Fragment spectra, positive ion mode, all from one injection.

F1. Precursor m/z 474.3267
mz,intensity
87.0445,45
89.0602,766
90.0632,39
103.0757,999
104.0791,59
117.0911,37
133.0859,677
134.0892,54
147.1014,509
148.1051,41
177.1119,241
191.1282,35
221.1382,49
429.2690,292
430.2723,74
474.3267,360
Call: Likely formula C21H44O10 ([M+NH4]+, ion C21H48NO10+). Class: Organooxygen compounds. This scan alone may not settle the call. (p = 0.91). Retention time: 2.5 min.
Assigned peaks: 87.0445: C4H7O2+; 89.0602: C4H9O2+; 103.0757: C5H11O2+; 147.1014: C7H15O3+; 177.1119: C8H17O4+; 221.1382: C10H21O5+; 429.2690: C19H41O10+ loss of C2H7N; 474.3267: precursor

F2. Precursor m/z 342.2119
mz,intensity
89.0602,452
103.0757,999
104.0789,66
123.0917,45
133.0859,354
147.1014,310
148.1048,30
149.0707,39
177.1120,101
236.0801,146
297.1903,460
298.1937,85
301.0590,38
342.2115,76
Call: [M+NH4]+ of C14H28O8; a weak lead is COCCOCCOCCOCCOCCOCCOC=O or something close to it. (p = 0.51). Retention time: 2.5 min.
Assigned peaks: 89.0602: C4H9O2+; 103.0757: C5H11O2+; 147.1014: C7H15O3+; 177.1120: C8H17O4+; 297.1903: C13H29O7+ loss of CH3NO; 342.2115: precursor
Possible structures for C14H28O8 [M+NH4]+ (probability): COCCOCCOCCOCCOCCOCCOC=O (0.33); other (0.67)

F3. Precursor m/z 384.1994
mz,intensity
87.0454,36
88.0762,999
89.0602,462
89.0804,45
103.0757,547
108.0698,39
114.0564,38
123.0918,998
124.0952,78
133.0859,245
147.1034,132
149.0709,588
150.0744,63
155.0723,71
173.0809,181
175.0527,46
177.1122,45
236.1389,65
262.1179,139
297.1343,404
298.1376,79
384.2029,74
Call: Best ion formula, uncertain: C19H30NO7+. Another ion of the same compound would help confirm this. (p = 0.65). Retention time: 2.6 min.
Assigned peaks: 88.0762: C4H10NO+; 89.0602: C4H9O2+; 103.0757: C5H11O2+; 147.1034: C7H15O3+; 173.0809: C8H13O4+; 177.1122: C8H17O4+; 297.1343: C15H21O6+ loss of C4H9NO; 384.2029: precursor

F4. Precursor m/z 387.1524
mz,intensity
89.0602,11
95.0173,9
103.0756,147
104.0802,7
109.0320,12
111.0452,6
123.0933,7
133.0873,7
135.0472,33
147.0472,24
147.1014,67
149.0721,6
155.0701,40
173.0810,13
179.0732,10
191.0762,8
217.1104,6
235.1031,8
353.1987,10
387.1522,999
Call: Likely formula C18H24N2O6 ([M+Na]+, ion C18H24N2NaO6+). Another ion of the same compound would help confirm this. (p = 0.83). Retention time: 2.6 min.
Assigned peaks: 89.0602: C4H9O2+; 103.0756: C5H11O2+; 123.0933: C7H11N2+; 147.1014: C7H15O3+; 173.0810: C8H13O4+; 387.1522: precursor

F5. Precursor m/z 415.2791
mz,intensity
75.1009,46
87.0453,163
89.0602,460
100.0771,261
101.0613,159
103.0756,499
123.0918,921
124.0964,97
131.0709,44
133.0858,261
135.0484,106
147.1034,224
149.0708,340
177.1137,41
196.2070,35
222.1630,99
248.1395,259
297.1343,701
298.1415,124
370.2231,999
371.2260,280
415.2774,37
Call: Mass differences fit C2H7N to 370.2231. Fragments with one fitting formula: 101.0613 C5H9O2+, 100.0771 C5H10NO+, 89.0602 C4H9O2+, 87.0453 C4H7O2+. Ranked ion formulas (unconfirmed): C21H39N2O6+ 0.12. Retention time: 2.6 min.

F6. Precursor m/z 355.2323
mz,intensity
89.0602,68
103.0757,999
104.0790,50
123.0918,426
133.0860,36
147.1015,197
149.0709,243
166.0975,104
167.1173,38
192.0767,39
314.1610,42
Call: [M+H]+ of C16H34O8; best candidate, uncertain: COCCOCCOCCOCCOCCOCCOCCOC. (p = 0.67). Retention time: 2.6 min.
Assigned peaks: 89.0602: C4H9O2+; 103.0757: C5H11O2+; 147.1015: C7H15O3+
Possible structures for C16H34O8 [M+H]+ (probability): COCCOCCOCCOCCOCCOCCOCCOC (0.67); other (0.33)

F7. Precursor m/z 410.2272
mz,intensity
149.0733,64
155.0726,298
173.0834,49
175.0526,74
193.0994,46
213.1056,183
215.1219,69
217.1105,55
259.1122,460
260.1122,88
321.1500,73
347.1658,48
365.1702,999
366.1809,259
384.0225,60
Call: Best ion formula, uncertain: C20H32N3O6+. (p = 0.53). Retention time: 2.6 min.
Assigned peaks: 193.0994: C10H13N2O2+; 260.1122: C11H18NO6+; 365.1702: C18H25N2O6+ loss of C2H7N

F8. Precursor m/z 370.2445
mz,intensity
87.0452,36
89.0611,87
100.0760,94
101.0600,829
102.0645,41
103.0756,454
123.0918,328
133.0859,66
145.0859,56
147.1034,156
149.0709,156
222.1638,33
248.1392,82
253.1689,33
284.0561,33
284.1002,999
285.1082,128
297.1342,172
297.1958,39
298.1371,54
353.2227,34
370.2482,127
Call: Likely formula C16H32O8 ([M+NH4]+, ion C16H36NO8+). Some main peaks are unassigned, so the spectrum may be mixed. Retention time: 2.5 min.

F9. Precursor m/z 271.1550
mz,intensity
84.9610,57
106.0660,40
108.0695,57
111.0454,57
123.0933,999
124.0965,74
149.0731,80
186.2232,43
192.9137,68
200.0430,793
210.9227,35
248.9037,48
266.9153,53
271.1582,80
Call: Likely formula C15H18N4O ([M+H]+, ion C15H19N4O+). Class: Benzene and substituted derivatives. This scan alone may not settle the call. (p = 0.74). Retention time: 2.6 min.
Assigned peaks: 123.0933: C7H11N2+; 271.1582: precursor
Possible structures for C15H18N4O [M+H]+ (probability): 1,3-bis(3-amino-4-methylphenyl)urea, Cc1ccc(NC(=O)Nc2ccc(C)c(N)c2)cc1N (0.12); 1,3-bis(5-amino-2-methylphenyl)urea, Cc1ccc(N)cc1NC(=O)Nc1cc(N)ccc1C (0.10); other (0.78)

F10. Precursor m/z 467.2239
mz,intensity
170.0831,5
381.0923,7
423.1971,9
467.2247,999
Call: Composition C19H40KO10+; not identified further. Another ion of the same compound would help confirm this. Retention time: 2.6 min.

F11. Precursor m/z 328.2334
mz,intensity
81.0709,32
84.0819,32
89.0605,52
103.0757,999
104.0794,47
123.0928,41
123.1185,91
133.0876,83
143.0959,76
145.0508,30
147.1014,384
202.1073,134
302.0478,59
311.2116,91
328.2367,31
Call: [M+NH4]+ of C14H30O7; best candidate, uncertain: COCCOCCOCCOCCOCCOCCOC. (p = 0.67). Retention time: 2.5 min.
Assigned peaks: 89.0605: C4H9O2+; 103.0757: C5H11O2+; 123.1185: C9H15+; 147.1014: C7H15O3+; 328.2367: precursor
Possible structures for C14H30O7 [M+NH4]+ (probability): COCCOCCOCCOCCOCCOCCOC (0.67); other (0.33)

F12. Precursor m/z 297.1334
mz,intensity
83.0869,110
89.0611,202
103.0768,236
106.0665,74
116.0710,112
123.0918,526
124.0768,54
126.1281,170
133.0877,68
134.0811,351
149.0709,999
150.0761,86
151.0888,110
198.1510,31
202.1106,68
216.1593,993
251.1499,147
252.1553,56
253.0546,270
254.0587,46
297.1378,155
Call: Possibly a dimer of the ion at 149.0709. Fragments with one fitting formula: 134.0811 C5H12NO3+, 126.1281 C8H16N+, 116.0710 C5H10NO2+, 103.0768 C5H11O2+, 89.0611 C4H9O2+, 83.0869 C6H11+. Retention time: 2.6 min.

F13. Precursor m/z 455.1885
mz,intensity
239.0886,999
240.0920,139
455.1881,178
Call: Best ion formula, uncertain: C20H32NaO10+. Another ion of the same compound would help confirm this. (p = 0.73). Retention time: 2.6 min.

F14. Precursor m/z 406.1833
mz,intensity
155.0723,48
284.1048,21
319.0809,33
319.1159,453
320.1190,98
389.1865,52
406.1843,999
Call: Best ion formula, uncertain: C19H29NNaO7+. Another ion of the same compound would help confirm this. (p = 0.89). Retention time: 2.6 min.
Assigned peaks: 319.0809: C14H16NaO7+ loss of C5H13N; 406.1843: precursor

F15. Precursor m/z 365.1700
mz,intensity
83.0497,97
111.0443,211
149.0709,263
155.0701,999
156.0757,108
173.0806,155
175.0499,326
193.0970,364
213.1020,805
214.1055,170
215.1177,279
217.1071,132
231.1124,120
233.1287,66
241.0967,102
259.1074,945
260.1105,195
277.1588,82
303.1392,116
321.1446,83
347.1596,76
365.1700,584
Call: Likely formula C18H24N2O6 ([M+H]+, ion C18H25N2O6+). (p = 0.89). Retention time: 2.6 min.
Assigned peaks: 83.0497: C5H7O+; 111.0443: C6H7O2+; 149.0709: C8H9N2O+; 173.0806: C8H13O4+; 175.0499: C9H7N2O2+; 193.0970: C10H13N2O2+; 213.1020: C13H13N2O+; 215.1177: C13H15N2O+; 217.1071: C10H17O5+; 231.1124: C13H15N2O2+; 233.1287: C13H17N2O2+; 259.1074: C14H15N2O3+; 321.1446: C16H21N2O5+ loss of C2H4O; 347.1596: C18H23N2O5+ loss of H2O; 365.1700: precursor

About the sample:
Organism: Homo sapiens
Mass spectrometer: Q Exactive
Study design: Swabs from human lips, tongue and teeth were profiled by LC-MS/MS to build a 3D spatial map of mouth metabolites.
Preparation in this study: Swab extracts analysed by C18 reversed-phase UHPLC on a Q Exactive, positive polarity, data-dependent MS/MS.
Method: C18 RP-UHPLC, Q Exactive, positive mode
Material: mouth swab
Dataset: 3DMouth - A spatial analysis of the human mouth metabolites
